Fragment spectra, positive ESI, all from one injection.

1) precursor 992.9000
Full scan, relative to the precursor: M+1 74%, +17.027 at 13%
strong (>30%): 102.1280 [C6H16N+] 74.0971 [C4H12N+]
medium (5-30%): 693.6201 [C47H81O3+] 647.6329 [C43H83O3+] 95.0860 [C7H11+] 85.1017 [C6H13+] 81.0704 [C6H9+] 71.0862 [C5H11+] 69.0706 [C5H9+]
weak (<5%): 311.2379 121.1014 105.0701 97.1016 93.0703 91.0546 [C7H7+] 83.0861 79.0547 75.1005
Best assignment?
Tentative composition C65H118NO5+. Another ion of the same compound would help confirm this. Confidence 0.86. RT = 17.1 min CE 40.

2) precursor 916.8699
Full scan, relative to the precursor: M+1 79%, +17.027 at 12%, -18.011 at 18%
strong (>30%): 643.6002 621.6139 619.5992 88.1127 85.1017 [C6H13+] 81.0706 [C6H9+] 71.0863 [C5H11+]
medium (5-30%): 617.5853 [C41H77O3+] 615.5721 [C41H75O3+] 603.5374 [C39H71O4+] 601.5178 593.5861 [C39H77O3+] 95.0860 [C7H11+] 93.0701 [C7H9+] 83.0862 [C6H11+] 79.0551 [C6H7+] 69.0707 [C5H9+] 67.0549 [C5H7+]
Identity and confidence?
Tentative composition C59H114NO5+. Confidence 0.77. RT = 17.1 min CE 40.

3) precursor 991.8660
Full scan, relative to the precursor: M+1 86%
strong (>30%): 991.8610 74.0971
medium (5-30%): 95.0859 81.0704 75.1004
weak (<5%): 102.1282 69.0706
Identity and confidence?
By mass alone: 95.0859 C7H11+, 81.0704 C6H9+, 74.0971 C4H12N+. No confident formula. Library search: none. RT = 17.1 min CE 40.

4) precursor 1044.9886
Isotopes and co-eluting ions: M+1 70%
strong (>30%): 102.1280
medium (5-30%): 85.1017 [C6H13+]
weak (<5%): 74.0972
Identity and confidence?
Tentative composition C67H130NO6+. Confidence 0.72. RT = 17.1 min CE 40.

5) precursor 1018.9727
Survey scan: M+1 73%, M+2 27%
strong (>30%): 102.1281
medium (5-30%): 85.1017 [C6H13+]
What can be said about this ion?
Tentative composition C65H128NO6+. Confidence 0.88. RT = 17.1 min CE 40.

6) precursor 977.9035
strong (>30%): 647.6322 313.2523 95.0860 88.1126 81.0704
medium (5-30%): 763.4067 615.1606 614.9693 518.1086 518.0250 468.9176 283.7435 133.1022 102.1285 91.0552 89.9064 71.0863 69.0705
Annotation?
By mass alone: 133.1022 C10H13+, 102.1285 C6H16N+, 95.0860 C7H11+, 91.0552 C7H7+, 88.1126 C5H14N+, 81.0704 C6H9+, 71.0863 C5H11+, 69.0705 C5H9+. Commonly read as 91.0552 (benzyl or tropylium), though other structures fit. No confident formula. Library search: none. The spectrum may be mixed. RT = 17.1 min CE 40.

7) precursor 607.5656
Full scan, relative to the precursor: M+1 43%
strong (>30%): 607.5648 [C39H75O4+ precursor] 327.0772 95.0860 [C7H11+] 71.0862 [C5H11+] 57.0708 [C4H9+]
medium (5-30%): 551.3286 495.2660 439.2021 383.1408 267.2676 [C18H35O+] 109.1015 [C8H13+] 97.1015 [C7H13+] 85.1017 [C6H13+] 83.0861 [C6H11+] 81.0705 [C6H9+] 69.0706 [C5H9+] 67.0550 [C5H7+] 55.0551 [C4H7+]
Identity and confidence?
Likely formula C39H76O5 ([M+H-H2O]+, ion C39H75O4+). Confidence 0.73. RT = 17.1 min CE 40.

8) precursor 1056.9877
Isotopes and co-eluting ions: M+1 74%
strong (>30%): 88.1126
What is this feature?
Tentative composition C68H130NO6+. Confidence 0.88. RT = 17.2 min CE 40.

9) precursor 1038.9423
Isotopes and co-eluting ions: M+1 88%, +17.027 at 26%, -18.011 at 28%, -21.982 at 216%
strong (>30%): 95.0861 [C7H11+] 91.0547 [C7H7+] 88.1126 81.0705 [C6H9+]
medium (5-30%): 953.8312 741.6765 [C49H89O4+] 737.6361 [C48H83NO4+•] 693.6683 692.6613 [C44H86NO4+] 689.6390 655.5649 [C43H75O4+] 653.5439 [C42H71NO4+•] 119.0857 [C9H11+] 117.0701 [C9H9+] 109.1015 [C8H13+] 105.0704 [C8H9+] 93.0704 [C7H9+] 79.0549 [C6H7+]
Best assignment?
Tentative composition C67H124NO6+. Confidence 0.71. RT = 17.2 min CE 40.

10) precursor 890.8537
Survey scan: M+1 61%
strong (>30%): 605.5498 [C39H73O4+] 577.5181 [C37H69O4+]
medium (5-30%): 633.5784 296.3308 [C20H42N+] 268.2997 [C18H38N+] 121.1012 [C9H13+] 109.1015 [C8H13+] 97.1016 [C7H13+] 95.0860 [C7H11+] 93.0703 [C7H9+] 85.1017 [C6H13+] 83.0862 [C6H11+] 81.0705 [C6H9+] 79.0549 [C6H7+] 74.0972 71.0862 [C5H11+] 69.0706 [C5H9+] 67.0550 [C5H7+]
Which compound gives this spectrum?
Tentative composition C57H112NO5+. RT = 17.2 min CE 40.

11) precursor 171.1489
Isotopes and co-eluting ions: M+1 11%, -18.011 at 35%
strong (>30%): 171.1490 [C9H19N2O+ precursor] 100.1124 [C6H14N+ (loss of C3H5NO)] 89.0715 [C3H9N2O+ (loss of C6H10)] 72.0451 [C3H6NO+ (loss of C6H13N)]
medium (5-30%): 111.0807 [C7H11O+ (loss of C2H8N2)] 83.0858 [C6H11+ (loss of C3H8N2O)] 72.0814 [C4H10N+ (loss of C5H9NO)] 55.0551 [C4H7+]
weak (<5%): 128.1433 125.0962 93.0702 79.0550 71.0496 58.0660
Which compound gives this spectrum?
Likely formula C9H18N2O ([M+H]+, ion C9H19N2O+). Confidence 0.90. RT = 17.2 min CE 40.

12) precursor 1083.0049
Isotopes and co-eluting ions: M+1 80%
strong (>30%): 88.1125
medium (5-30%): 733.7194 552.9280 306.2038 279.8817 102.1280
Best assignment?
Tentative composition C70H132NO6+. Confidence 0.59. RT = 17.2 min CE 40.

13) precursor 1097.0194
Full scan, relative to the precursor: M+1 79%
strong (>30%): 102.1281 88.1125
medium (5-30%): 1045.1953 513.8746 383.7261 378.4464 361.2870 85.1017 [C6H13+]
Annotation?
Tentative composition C71H134NO6+. Confidence 0.60. RT = 17.2 min CE 40.

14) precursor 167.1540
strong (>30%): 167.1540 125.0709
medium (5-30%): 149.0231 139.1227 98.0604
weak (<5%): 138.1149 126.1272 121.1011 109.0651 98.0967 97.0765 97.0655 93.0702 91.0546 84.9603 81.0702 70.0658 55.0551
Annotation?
Tentative composition C10H19N2+. The spectrum may be mixed. RT = 17.2 min CE 40.

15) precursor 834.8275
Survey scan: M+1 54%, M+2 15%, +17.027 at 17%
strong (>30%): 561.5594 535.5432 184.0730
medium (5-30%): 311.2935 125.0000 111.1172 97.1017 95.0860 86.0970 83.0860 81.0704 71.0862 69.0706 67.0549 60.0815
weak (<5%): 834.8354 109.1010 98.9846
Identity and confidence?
By mass alone: 111.1172 C8H15+, 97.1017 C7H13+, 95.0860 C7H11+, 86.0970 C5H12N+, 83.0860 C6H11+, 81.0704 C6H9+, 71.0862 C5H11+, 69.0706 C5H9+, 67.0549 C5H7+, 60.0815 C3H10N+. No confident formula. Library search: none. RT = 17.2 min CE 40.

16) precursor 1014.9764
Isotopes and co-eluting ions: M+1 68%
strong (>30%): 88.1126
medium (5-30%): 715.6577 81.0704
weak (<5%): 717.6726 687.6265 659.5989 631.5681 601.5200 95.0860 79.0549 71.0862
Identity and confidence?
By mass alone: 88.1126 C5H14N+, 81.0704 C6H9+. No confident formula. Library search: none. RT = 17.2 min CE 40.

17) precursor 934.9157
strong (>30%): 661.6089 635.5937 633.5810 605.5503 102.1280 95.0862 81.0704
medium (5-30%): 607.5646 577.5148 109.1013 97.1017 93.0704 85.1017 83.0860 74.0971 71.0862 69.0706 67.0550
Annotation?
By mass alone: 109.1013 C8H13+, 102.1280 C6H16N+, 97.1017 C7H13+, 95.0862 C7H11+, 93.0704 C7H9+, 85.1017 C6H13+, 83.0860 C6H11+, 81.0704 C6H9+, 74.0971 C4H12N+, 71.0862 C5H11+, 69.0706 C5H9+, 67.0550 C5H7+. No confident formula. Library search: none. The spectrum may be mixed. RT = 17.2 min CE 40.

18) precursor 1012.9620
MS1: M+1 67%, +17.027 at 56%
strong (>30%): 927.8245 715.6575 713.6385 [C46H83NO4+•] 689.6442 [C45H85O4+] 663.6320 [C43H83O4+] 627.5329 599.5027 177.9944 133.1012 [C10H13+] 109.1019 [C8H13+] 105.0704 [C8H9+] 95.0859 [C7H11+] 93.0703 [C7H9+] 91.0548 [C7H7+] 83.0861 [C6H11+] 81.0704 [C6H9+] 79.0548 [C6H7+]
medium (5-30%): 131.0846
Identity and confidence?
Tentative composition C66H126NO5+. Another ion of the same compound would help confirm this. Confidence 0.62. RT = 17.2 min CE 40.

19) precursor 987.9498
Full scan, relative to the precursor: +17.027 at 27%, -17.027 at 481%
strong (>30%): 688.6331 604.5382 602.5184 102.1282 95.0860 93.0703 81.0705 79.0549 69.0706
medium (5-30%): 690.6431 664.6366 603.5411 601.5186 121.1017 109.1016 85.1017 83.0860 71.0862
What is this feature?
By mass alone: 121.1017 C9H13+, 109.1016 C8H13+, 102.1282 C6H16N+, 95.0860 C7H11+, 93.0703 C7H9+, 85.1017 C6H13+, 83.0860 C6H11+, 81.0705 C6H9+, 79.0549 C6H7+, 71.0862 C5H11+, 69.0706 C5H9+. No confident formula. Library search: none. RT = 17.2 min CE 40.

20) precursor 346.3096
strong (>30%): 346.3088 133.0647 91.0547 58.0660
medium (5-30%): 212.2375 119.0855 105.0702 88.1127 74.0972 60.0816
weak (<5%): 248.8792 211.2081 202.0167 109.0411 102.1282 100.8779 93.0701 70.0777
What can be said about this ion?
Ranked ion formulas (unconfirmed): C23H40NO+ (score 0.92, explains 84%). If right, neutral C23H39NO, [M+H]+. Under C23H40NO+: fragment formulas: 212.2375 C14H30N+, 133.0647 C9H9O+, 119.0855 C9H11+, 105.0702 C8H9+, 102.1282 C6H16N+, 93.0701 C7H9+, 91.0547 C7H7+, 88.1127 C5H14N+, 74.0972 C4H12N+, 60.0816 C3H10N+, 58.0660 C3H8N+. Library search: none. The spectrum may be mixed. RT = 17.3 min CE 40.

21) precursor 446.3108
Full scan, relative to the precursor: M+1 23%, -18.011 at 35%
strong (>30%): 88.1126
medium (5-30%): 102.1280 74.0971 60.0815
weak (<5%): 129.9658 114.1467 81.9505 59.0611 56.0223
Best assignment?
Ranked ion formulas (unconfirmed): C23H44NO7+ (score 0.74, explains 70%). If right, neutral C23H43NO7, [M+H]+. Under C23H44NO7+: assigned ions: 102.1280 C6H16N+, 88.1126 C5H14N+, 74.0971 C4H12N+, 60.0815 C3H10N+. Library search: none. RT = 17.4 min CE 40.

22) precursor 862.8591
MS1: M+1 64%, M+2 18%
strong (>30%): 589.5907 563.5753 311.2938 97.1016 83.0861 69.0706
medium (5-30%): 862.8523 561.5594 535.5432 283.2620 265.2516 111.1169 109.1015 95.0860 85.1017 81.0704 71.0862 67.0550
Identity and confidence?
By mass alone: 111.1169 C8H15+, 109.1015 C8H13+, 97.1016 C7H13+, 95.0860 C7H11+, 85.1017 C6H13+, 83.0861 C6H11+, 81.0704 C6H9+, 71.0862 C5H11+, 69.0706 C5H9+, 67.0550 C5H7+. No confident formula. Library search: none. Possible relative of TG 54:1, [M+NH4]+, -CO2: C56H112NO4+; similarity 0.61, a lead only. RT = 17.4 min CE 40.

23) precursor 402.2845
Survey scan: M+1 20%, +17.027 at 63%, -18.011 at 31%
strong (>30%): 102.1280 [C6H16N+] 88.1126 [C5H14N+]
medium (5-30%): 283.2641 [C18H35O2+] 85.1015 [C6H13+] 74.0972 [C4H12N+] 72.9414 60.0817 [C3H10N+]
weak (<5%): 180.9686 96.9633 58.0660 [C3H8N+] 57.0706 [C4H9+]
What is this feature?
Tentative composition C21H40NO6+. Confidence 0.72. RT = 17.4 min CE 40.

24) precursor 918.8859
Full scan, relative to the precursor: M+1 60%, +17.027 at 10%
strong (>30%): 605.5504 [C39H73O4+] 577.5179 [C37H69O4+] 88.1127
medium (5-30%): 661.6129 [C43H81O4+] 633.5787 296.3305 [C20H42N+] 109.1015 [C8H13+] 97.1016 [C7H13+] 95.0860 [C7H11+] 93.0704 [C7H9+] 85.1016 [C6H13+] 83.0862 [C6H11+] 81.0706 [C6H9+] 79.0549 [C6H7+] 74.0971 71.0862 [C5H11+] 69.0705 [C5H9+] 67.0551 [C5H7+]
Which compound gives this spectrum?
Tentative composition C59H116NO5+. Confidence 0.56. RT = 17.4 min CE 40.

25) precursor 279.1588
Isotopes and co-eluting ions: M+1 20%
strong (>30%): 149.0232 [C8H5O3+]
medium (5-30%): 219.0567 57.0707 [C4H9+]
weak (<5%): 121.0288 111.0874 111.0788 81.0706 [C6H9+] 54.9673
Which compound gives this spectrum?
[M+H]+ of C16H22O4; probably Dibutyl phthalate, CCCCOC(=O)c1ccccc1C(=O)OCCCC or a near isomer. Likely class: Benzene and substituted derivatives. Confidence 0.82. RT = 17.4 min CE 40.
Structure candidates for C16H22O4 [M+H]+, most likely first: Dibutyl phthalate, CCCCOC(=O)c1ccccc1C(=O)OCCCC 0.82; Diisobutyl phthalate, CC(C)COC(=O)c1ccccc1C(=O)OCC(C)C 0.06; other 0.12

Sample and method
Organism or sample type: Mus musculus
MS platform: Thermo Q Exactive Plus Orbitrap
Study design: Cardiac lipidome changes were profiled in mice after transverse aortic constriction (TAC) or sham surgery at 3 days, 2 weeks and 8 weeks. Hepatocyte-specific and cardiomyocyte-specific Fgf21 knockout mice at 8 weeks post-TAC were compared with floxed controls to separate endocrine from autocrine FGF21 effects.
Material: heart
Treatment: sham surgery (control)
Method: positive ion mode, reversed phase C18
Genotype: Fgf21 floxed control (wild type)
Time: 2 weeks post-surgery
Title: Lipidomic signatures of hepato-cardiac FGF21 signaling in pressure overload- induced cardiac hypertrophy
